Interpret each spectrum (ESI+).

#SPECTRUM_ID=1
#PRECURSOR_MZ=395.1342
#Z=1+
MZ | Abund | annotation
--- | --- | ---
213.0907 | 125 | 
215.1066 | 147 | C14H15O2+
227.1072 | 135 | C15H15O2+
229.0862 | 121 | C14H13O3+
243.1020 | 126 | C15H15O3+
257.1179 | 139 | C16H17O3+
271.0959 | 156 | 
285.1122 | 151 | C17H17O4+
289.1072 | 163 | C16H17O5+
303.1243 | 141 | C17H19O5+ loss of C2H4O4
317.1035 | 200 | C17H17O6+ loss of C2H6O3
331.1184 | 212 | C18H19O6+ loss of CH2O2 + H2O
335.1154 | 181 | 
349.1300 | 179 | C18H21O7+ loss of CH2O2
363.1138 | 215 | 
377.1209 | 273 | 
377.1667 | 132 | 
395.1343 | 999 | C19H23O9+ (precursor)
//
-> C19H23O9+; most likely C19H22O9 as [M+H]+. No structure assigned. tR 271 s.

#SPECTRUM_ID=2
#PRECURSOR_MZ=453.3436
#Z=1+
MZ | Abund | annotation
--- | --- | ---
69.0705 | 9 | 
96.0812 | 72 | C6H10N+
113.1076 | 43 | C6H13N2+
114.0917 | 222 | C6H12NO+
208.1813 | 10 | 
209.1650 | 275 | C12H21N2O+
209.1854 | 9 | 
210.1491 | 14 | 
226.1915 | 89 | C12H24N3O+
227.1751 | 44 | 
228.1595 | 85 | C12H22NO3+
321.2647 | 16 | 
322.2490 | 302 | C18H32N3O2+
339.2758 | 30 | C18H35N4O2+
340.2596 | 40 | C18H34N3O3+
435.2708 | 15 | 
435.3331 | 627 | 
453.3438 | 999 | C24H45N4O4+ (precursor)
//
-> Ion formula C24H45N4O4+; adduct and structure open. Class: Lactams. tR 273 s.

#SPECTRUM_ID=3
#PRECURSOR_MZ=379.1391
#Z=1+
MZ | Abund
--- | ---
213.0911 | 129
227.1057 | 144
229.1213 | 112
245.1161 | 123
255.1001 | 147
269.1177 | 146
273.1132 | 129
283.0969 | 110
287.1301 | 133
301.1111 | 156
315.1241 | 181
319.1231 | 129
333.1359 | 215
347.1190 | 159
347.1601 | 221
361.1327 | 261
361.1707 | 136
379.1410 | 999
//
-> C19H23O8+; most likely C19H22O8 as [M+H]+. No structure assigned. tR 275 s.

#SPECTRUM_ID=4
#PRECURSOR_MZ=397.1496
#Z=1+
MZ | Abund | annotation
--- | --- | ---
173.0960 | 213 | C12H13O+
203.1060 | 177 | 
213.0914 | 258 | C14H13O2+
215.1068 | 197 | C14H15O2+
229.1224 | 181 | C15H17O2+
245.1170 | 191 | 
255.1015 | 177 | C16H15O3+
273.1127 | 274 | C16H17O4+
287.1281 | 190 | C17H19O4+
301.1076 | 319 | C17H17O5+ loss of C2H8O4
319.1198 | 280 | 
333.1341 | 250 | C18H21O6+ loss of CH2O2 + H2O
347.1162 | 192 | 
351.1519 | 244 | 
361.1286 | 206 | C19H21O7+ loss of 2 H2O
365.1349 | 266 | 
379.1429 | 362 | 
397.1506 | 999 | C19H25O9+ (precursor)
//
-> C19H25O9+; most likely C19H24O9 as [M+H]+. No structure assigned. tR 277 s.

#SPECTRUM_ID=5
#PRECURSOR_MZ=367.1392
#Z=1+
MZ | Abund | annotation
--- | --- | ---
159.0807 | 139 | C11H11O+
173.0956 | 150 | 
201.0904 | 180 | 
215.1066 | 182 | C14H15O2+
229.0859 | 165 | C14H13O3+
229.1221 | 156 | 
243.1009 | 201 | 
257.1159 | 149 | 
261.1135 | 141 | C15H17O4+
289.1093 | 198 | 
303.1237 | 220 | C17H19O5+ loss of CH2O2 + H2O
307.1228 | 142 | 
317.1081 | 156 | 
321.1358 | 209 | 
331.1182 | 160 | C18H19O6+ loss of 2 H2O
335.1230 | 360 | 
349.1326 | 345 | 
367.1405 | 999 | C18H23O8+ (precursor)
//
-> C18H23O8+; most likely C18H22O8 as [M+H]+. No structure assigned. tR 280 s.

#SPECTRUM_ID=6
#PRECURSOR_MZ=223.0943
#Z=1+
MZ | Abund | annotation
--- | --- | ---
93.0705 | 33 | C7H9+
107.0860 | 51 | C8H11+
121.0651 | 97 | C8H9O+
121.1015 | 30 | C9H13+
123.0810 | 43 | C8H11O+
135.0807 | 182 | C9H11O+ loss of CH5NaO3
149.0600 | 51 | C9H9O2+ loss of CH7NaO2
149.0962 | 53 | C10H13O+ loss of H3NaO3
163.0396 | 35 | 
163.0755 | 145 | C10H11O2+ loss of H5NaO2
163.1118 | 63 | 
167.0702 | 36 | C9H11O3+ loss of CH5NaO
177.0909 | 67 | 
177.1274 | 29 | 
205.0490 | 31 | 
205.0853 | 47 | 
205.1217 | 56 | 
223.0943 | 999 | C10H16NaO4+ (precursor)
//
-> C10H16NaO4+; most likely C10H16O4 as [M+Na]+. No structure assigned. tR 281 s.
Structure candidates for C10H16O4 [M+Na]+, most likely first: Camphoric acid, CC1(C(=O)O)CCC(C(=O)O)C1(C)C (0.10); something else (0.90)

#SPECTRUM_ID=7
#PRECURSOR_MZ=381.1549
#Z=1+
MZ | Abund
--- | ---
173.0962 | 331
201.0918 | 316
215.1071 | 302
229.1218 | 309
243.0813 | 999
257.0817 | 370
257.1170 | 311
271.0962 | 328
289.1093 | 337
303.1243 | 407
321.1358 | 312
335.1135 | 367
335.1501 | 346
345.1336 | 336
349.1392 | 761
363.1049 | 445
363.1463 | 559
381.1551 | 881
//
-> Best ion formula, uncertain: C19H25O8+. tR 282 s.

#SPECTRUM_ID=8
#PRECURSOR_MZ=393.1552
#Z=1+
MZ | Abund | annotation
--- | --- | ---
201.0904 | 549 | 
213.0911 | 531 | C14H13O2+
215.1062 | 483 | 
227.1067 | 512 | C15H15O2+
243.1006 | 692 | 
257.1162 | 562 | 
271.0962 | 727 | 
289.1075 | 568 | C16H17O5+
299.0920 | 582 | C17H15O5+ loss of C3H10O3
303.1248 | 552 | 
317.1029 | 650 | C17H17O6+ loss of C3H8O2
331.1193 | 582 | C18H19O6+ loss of C2H6O2
335.1136 | 753 | C17H19O7+ loss of C3H6O
349.1281 | 709 | 
363.1122 | 783 | 
363.1588 | 515 | 
377.1218 | 999 | 
377.1727 | 689 | 
//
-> Best ion formula, uncertain: C20H25O8+. tR 283 s.

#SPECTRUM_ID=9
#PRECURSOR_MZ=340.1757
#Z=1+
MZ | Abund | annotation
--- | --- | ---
80.0500 | 122 | C5H6N+
88.0398 | 680 | C3H6NO2+
95.0860 | 283 | C7H11+
102.0554 | 105 | C4H8NO2+
126.0552 | 81 | C6H8NO2+
152.0706 | 76 | C8H10NO2+
161.0958 | 91 | C11H13O+
175.1121 | 116 | C12H15O+
202.1225 | 158 | C13H16NO+
203.1069 | 102 | C13H15O2+
220.1333 | 88 | C13H18NO2+
226.1440 | 95 | C12H20NO3+
230.1169 | 86 | 
248.1284 | 125 | C14H18NO3+ loss of C3H8O3
262.1445 | 116 | C15H20NO3+ loss of C2H6O3
280.1542 | 568 | 
322.1658 | 93 | C17H24NO5+ loss of H2O
340.1763 | 999 | C17H26NO6+ (precursor)
//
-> C17H26NO6+; most likely C17H25NO6 as [M+H]+. No structure assigned. Class: Carboxylic acids and derivatives. tR 284 s.

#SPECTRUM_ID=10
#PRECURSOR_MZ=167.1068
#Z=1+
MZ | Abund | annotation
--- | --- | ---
55.0186 | 79 | C3H3O+
79.0548 | 176 | C6H7+ loss of C4H8O2
81.0704 | 82 | C6H9+ loss of C4H6O2
84.9602 | 873 | 
91.0547 | 61 | C7H7+ loss of C3H8O2
93.0704 | 180 | C7H9+ loss of C3H6O2
102.9707 | 123 | 
107.0496 | 101 | C7H7O+ loss of C3H8O
107.0859 | 819 | C8H11+ loss of C2H4O2
109.0651 | 647 | C7H9O+ loss of C3H6O
111.0808 | 104 | C7H11O+ loss of C3H4O
121.0650 | 75 | C8H9O+ loss of C2H6O
121.1014 | 290 | C9H13+ loss of CH2O2
125.0963 | 131 | C8H13O+ loss of C2H2O
131.0858 | 262 | C10H11+ loss of 2 H2O
139.0755 | 163 | C8H11O2+ loss of C2H4
149.0963 | 629 | C10H13O+ loss of H2O
167.1068 | 999 | C10H15O2+ (precursor)
//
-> Ion formula C10H15O2+; adduct and structure open. tR 284 s.

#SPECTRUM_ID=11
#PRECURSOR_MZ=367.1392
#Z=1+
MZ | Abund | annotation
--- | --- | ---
173.0968 | 169 | C12H13O+
201.0915 | 215 | C13H13O2+
215.1066 | 225 | C14H15O2+
229.0856 | 174 | 
243.1017 | 165 | C15H15O3+
247.0953 | 164 | 
261.1098 | 229 | 
271.0965 | 221 | C16H15O4+ loss of C2H8O4
275.1291 | 175 | C16H19O4+ loss of C2H4O4
289.1079 | 330 | C16H17O5+ loss of C2H6O3
303.1230 | 295 | C17H19O5+ loss of CH2O2 + H2O
307.1208 | 169 | 
317.1063 | 163 | 
321.1347 | 228 | C17H21O6+ loss of CH2O2
331.1180 | 167 | C18H19O6+ loss of 2 H2O
335.1215 | 310 | 
349.1314 | 400 | 
367.1404 | 999 | C18H23O8+ (precursor)
//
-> C18H23O8+; most likely C18H22O8 as [M+H]+. No structure assigned. tR 286 s.

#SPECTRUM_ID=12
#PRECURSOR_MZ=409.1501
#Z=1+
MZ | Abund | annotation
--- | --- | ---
201.0922 | 148 | C13H13O2+
215.1069 | 136 | C14H15O2+
227.1067 | 134 | C15H15O2+
241.1217 | 136 | 
243.1015 | 168 | C15H15O3+
257.1183 | 133 | C16H17O3+
285.1128 | 196 | C17H17O4+
303.1241 | 167 | C17H19O5+
327.1238 | 147 | C19H19O5+ loss of CH6O4
331.1194 | 257 | C18H19O6+ loss of C2H6O3
345.1337 | 225 | C19H21O6+ loss of CH2O2 + H2O
349.1342 | 189 | 
359.1133 | 137 | C19H19O7+ loss of CH6O2
363.1460 | 191 | C19H23O7+ loss of CH2O2
373.1283 | 176 | 
377.1304 | 257 | 
391.1414 | 329 | 
409.1506 | 999 | C20H25O9+ (precursor)
//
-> C20H25O9+; most likely C20H24O9 as [M+H]+. No structure assigned. tR 287 s.

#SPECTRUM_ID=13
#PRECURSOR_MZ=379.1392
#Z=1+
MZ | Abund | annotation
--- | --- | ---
201.0905 | 106 | 
213.0917 | 129 | C14H13O2+
227.1062 | 168 | 
229.1220 | 119 | 
241.1229 | 128 | C16H17O2+
255.1018 | 146 | C16H15O3+
269.1168 | 106 | 
273.1130 | 155 | C16H17O4+
287.1293 | 142 | C17H19O4+ loss of C2H4O4
301.1087 | 132 | C17H17O5+ loss of C2H6O3
315.1244 | 157 | C18H19O5+ loss of CH2O2 + H2O
319.1226 | 120 | 
333.1345 | 177 | C18H21O6+ loss of CH2O2
343.1198 | 110 | C19H19O6+ loss of 2 H2O
347.1190 | 179 | 
347.1599 | 176 | 
361.1300 | 292 | C19H21O7+ loss of H2O
379.1392 | 999 | C19H23O8+ (precursor)
//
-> C19H23O8+; most likely C19H22O8 as [M+H]+. No structure assigned. tR 288 s.

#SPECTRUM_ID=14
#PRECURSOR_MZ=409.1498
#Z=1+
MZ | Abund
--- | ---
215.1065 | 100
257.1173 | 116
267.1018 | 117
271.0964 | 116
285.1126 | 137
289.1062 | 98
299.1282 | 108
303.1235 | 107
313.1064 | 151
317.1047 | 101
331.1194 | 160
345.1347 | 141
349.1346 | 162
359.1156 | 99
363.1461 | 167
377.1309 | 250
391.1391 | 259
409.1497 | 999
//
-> Losses from the precursor: CH2O2 to 363.1461, CH2O2 + H2O to 345.1347. tR 292 s.

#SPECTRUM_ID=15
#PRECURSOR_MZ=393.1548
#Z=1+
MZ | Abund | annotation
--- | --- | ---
173.0968 | 112 | C12H13O+
241.1222 | 128 | C16H17O2+
255.1013 | 118 | 
269.1148 | 127 | 
273.1121 | 131 | C16H17O4+
283.1327 | 138 | 
287.1278 | 153 | C17H19O4+
297.1117 | 122 | 
315.1241 | 174 | C18H19O5+ loss of C2H6O3
329.1391 | 162 | C19H21O5+ loss of CH2O2 + H2O
333.1367 | 167 | 
347.1119 | 137 | 
347.1503 | 186 | C19H23O6+ loss of CH2O2
357.1342 | 125 | C20H21O6+ loss of 2 H2O
361.1360 | 171 | 
375.1077 | 117 | 
375.1485 | 313 | 
393.1560 | 999 | C20H25O8+ (precursor)
//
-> Best ion formula, uncertain: C20H25O8+. tR 292 s.

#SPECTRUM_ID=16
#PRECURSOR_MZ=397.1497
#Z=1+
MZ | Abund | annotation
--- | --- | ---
187.1121 | 195 | C13H15O+
189.0910 | 194 | C12H13O2+
215.1069 | 209 | C14H15O2+
217.0856 | 195 | 
231.1012 | 294 | 
245.1172 | 222 | C15H17O3+
259.0963 | 244 | 
273.1130 | 285 | C16H17O4+
291.1243 | 247 | C16H19O5+
301.1087 | 266 | C17H17O5+ loss of C2H8O4
319.1203 | 360 | 
333.1342 | 259 | C18H21O6+ loss of CH2O2 + H2O
337.1350 | 301 | 
347.1128 | 250 | C18H19O7+ loss of CH6O2
361.1279 | 268 | 
365.1303 | 310 | 
379.1382 | 317 | 
397.1488 | 999 | C19H25O9+ (precursor)
//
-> C19H25O9+; most likely C19H24O9 as [M+H]+. No structure assigned. tR 296 s.

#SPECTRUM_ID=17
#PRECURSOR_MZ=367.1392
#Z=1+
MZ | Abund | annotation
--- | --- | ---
187.1123 | 151 | C13H15O+
201.0909 | 232 | C13H13O2+
215.1066 | 223 | C14H15O2+
219.1012 | 175 | 
229.0855 | 162 | 
243.1013 | 185 | 
247.0946 | 174 | 
257.1172 | 150 | C16H17O3+
261.1111 | 234 | 
275.1290 | 174 | C16H19O4+ loss of C2H4O4
289.1078 | 270 | C16H17O5+ loss of C2H6O3
303.1241 | 285 | C17H19O5+ loss of CH2O2 + H2O
307.1230 | 166 | 
321.1348 | 199 | C17H21O6+ loss of CH2O2
331.1177 | 172 | 
335.1200 | 254 | 
349.1305 | 387 | 
367.1396 | 999 | C18H23O8+ (precursor)
//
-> C18H23O8+; most likely C18H22O8 as [M+H]+. No structure assigned. tR 297 s.

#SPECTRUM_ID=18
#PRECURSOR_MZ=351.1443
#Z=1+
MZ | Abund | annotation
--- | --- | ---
159.0809 | 160 | C11H11O+
185.0961 | 176 | C13H13O+
189.0912 | 156 | C12H13O2+
199.1115 | 161 | C14H15O+
203.1070 | 149 | C13H15O2+
213.0905 | 178 | 
227.1069 | 197 | C15H15O2+
231.1006 | 149 | 
245.0801 | 146 | 
245.1166 | 224 | 
259.1315 | 154 | 
273.1133 | 176 | C16H17O4+ loss of C2H6O3
287.1282 | 253 | C17H19O4+ loss of CH2O2 + H2O
291.1286 | 230 | 
305.1393 | 310 | C17H21O5+ loss of CH2O2
319.1266 | 271 | 
333.1363 | 375 | 
351.1459 | 999 | C18H23O7+ (precursor)
//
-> C18H23O7+; most likely C18H22O7 as [M+H]+. No structure assigned. tR 298 s.

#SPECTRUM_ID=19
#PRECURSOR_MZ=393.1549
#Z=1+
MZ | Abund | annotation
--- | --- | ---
213.0914 | 170 | C14H13O2+
227.1070 | 155 | C15H15O2+
241.1219 | 167 | 
255.1016 | 196 | C16H15O3+
259.0957 | 141 | 
269.1175 | 158 | C17H17O3+
273.1131 | 125 | C16H17O4+
287.1275 | 185 | 
297.1110 | 123 | 
301.1093 | 145 | 
311.1273 | 137 | 
315.1254 | 220 | 
329.1383 | 199 | 
333.1378 | 158 | 
347.1511 | 184 | C19H23O6+ loss of CH2O2
361.1363 | 250 | 
375.1480 | 323 | 
393.1562 | 999 | C20H25O8+ (precursor)
//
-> C20H25O8+; most likely C20H24O8 as [M+H]+. No structure assigned. tR 298 s.

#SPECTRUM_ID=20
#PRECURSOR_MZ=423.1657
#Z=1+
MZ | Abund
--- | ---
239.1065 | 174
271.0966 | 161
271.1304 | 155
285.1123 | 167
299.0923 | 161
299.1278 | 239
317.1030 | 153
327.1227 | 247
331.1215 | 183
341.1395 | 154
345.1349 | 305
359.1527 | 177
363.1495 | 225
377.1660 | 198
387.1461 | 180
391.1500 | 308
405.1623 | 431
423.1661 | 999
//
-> C21H27O9+; most likely C21H26O9 as [M+H]+. No structure assigned. tR 303 s.

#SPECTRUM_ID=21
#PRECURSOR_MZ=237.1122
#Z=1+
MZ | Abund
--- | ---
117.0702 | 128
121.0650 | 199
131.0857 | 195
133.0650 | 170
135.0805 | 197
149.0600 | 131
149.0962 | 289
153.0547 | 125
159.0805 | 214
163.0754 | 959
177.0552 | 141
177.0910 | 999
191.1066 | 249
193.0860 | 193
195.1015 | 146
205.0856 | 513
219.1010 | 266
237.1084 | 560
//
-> Losses from the precursor: CH4O to 205.0856, C2H2O to 195.1015, CH2O2 to 191.1066, C2H4O2 to 177.0910. Small ions: 153.0547 C8H9O3+, 149.0962 C10H13O+, 135.0805 C9H11O+, 133.0650 C9H9O+, 131.0857 C10H11+, 121.0650 C8H9O+, 117.0702 C9H9+. tR 304 s.

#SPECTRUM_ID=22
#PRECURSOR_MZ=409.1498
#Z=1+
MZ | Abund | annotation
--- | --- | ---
83.0497 | 106 | C5H7O+
199.1119 | 115 | C14H15O+
215.1063 | 125 | 
227.1082 | 120 | C15H15O2+
241.1226 | 111 | C16H17O2+
243.1020 | 130 | C15H15O3+
257.1180 | 156 | C16H17O3+
271.0963 | 140 | 
285.1124 | 142 | C17H17O4+
303.1235 | 129 | C17H19O5+
313.1077 | 164 | C18H17O5+ loss of C2H8O4
331.1187 | 147 | C18H19O6+ loss of C2H6O3
345.1360 | 146 | 
349.1312 | 147 | 
363.1467 | 128 | 
377.1275 | 212 | 
391.1378 | 256 | 
409.1499 | 999 | C20H25O9+ (precursor)
//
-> Best ion formula, uncertain: C20H25O9+. tR 306 s.

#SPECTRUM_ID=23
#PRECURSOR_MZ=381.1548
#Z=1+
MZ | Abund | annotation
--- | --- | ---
215.1073 | 212 | C14H15O2+
229.0859 | 202 | C14H13O3+
243.1012 | 205 | 
257.1167 | 280 | 
261.1135 | 205 | C15H17O4+
271.1324 | 175 | 
275.1285 | 242 | C16H19O4+
285.1123 | 207 | C17H17O4+ loss of C2H8O4
289.1095 | 223 | 
303.1251 | 243 | 
317.1398 | 270 | C18H21O5+ loss of CH2O2 + H2O
321.1381 | 202 | 
335.1482 | 177 | 
345.1341 | 215 | C19H21O6+ loss of 2 H2O
349.0996 | 264 | 
349.1367 | 305 | 
363.1475 | 404 | 
381.1562 | 999 | C19H25O8+ (precursor)
//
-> C19H25O8+; most likely C19H24O8 as [M+H]+. No structure assigned. tR 306 s.

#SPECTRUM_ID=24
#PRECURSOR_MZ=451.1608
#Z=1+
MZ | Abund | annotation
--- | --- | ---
227.1071 | 74 | C15H15O2+
253.0859 | 65 | C16H13O3+
255.1021 | 65 | C16H15O3+
271.0977 | 79 | C16H15O4+
281.1184 | 76 | C18H17O3+
285.1138 | 69 | C17H17O4+
299.1285 | 87 | C18H19O4+
327.1240 | 108 | C19H19O5+
345.1351 | 90 | C19H21O6+
355.1183 | 84 | C20H19O6+ loss of C2H8O4
373.1306 | 106 | 
377.1288 | 63 | 
387.1456 | 73 | C21H23O7+ loss of CH2O2 + H2O
401.1242 | 91 | C21H21O8+ loss of CH6O2
405.1561 | 76 | C21H25O8+ loss of CH2O2
419.1369 | 102 | 
433.1489 | 195 | 
451.1600 | 999 | C22H27O10+ (precursor)
//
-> Best ion formula, uncertain: C22H27O10+. tR 308 s.

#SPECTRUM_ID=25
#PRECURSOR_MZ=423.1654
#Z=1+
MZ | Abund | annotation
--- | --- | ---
215.1071 | 114 | C14H15O2+
225.0913 | 110 | C15H13O2+
229.1216 | 110 | 
271.0987 | 107 | 
271.1295 | 106 | 
285.1125 | 121 | C17H17O4+
299.1290 | 144 | C18H19O4+
327.1234 | 152 | C19H19O5+ loss of C2H8O4
331.1192 | 103 | C18H19O6+ loss of C3H8O3
345.1345 | 180 | C19H21O6+ loss of C2H6O3
359.1530 | 144 | 
363.1500 | 127 | 
373.1353 | 105 | 
377.1649 | 102 | 
387.1442 | 121 | C21H23O7+ loss of 2 H2O
391.1482 | 207 | 
405.1600 | 207 | 
423.1660 | 999 | C21H27O9+ (precursor)
//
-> C21H27O9+; most likely C21H26O9 as [M+H]+. No structure assigned. tR 309 s.

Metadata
Source given for the study: environmental samples
Study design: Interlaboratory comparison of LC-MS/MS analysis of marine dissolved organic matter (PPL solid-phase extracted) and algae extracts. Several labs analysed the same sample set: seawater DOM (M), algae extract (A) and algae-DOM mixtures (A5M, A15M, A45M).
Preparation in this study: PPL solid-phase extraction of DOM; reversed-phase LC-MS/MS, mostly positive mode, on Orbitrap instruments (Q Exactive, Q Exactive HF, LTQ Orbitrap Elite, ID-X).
Run details: method: laboratory 7; material: marine dissolved organic matter, PPL extract; extract: PPL solid-phase extraction
Project: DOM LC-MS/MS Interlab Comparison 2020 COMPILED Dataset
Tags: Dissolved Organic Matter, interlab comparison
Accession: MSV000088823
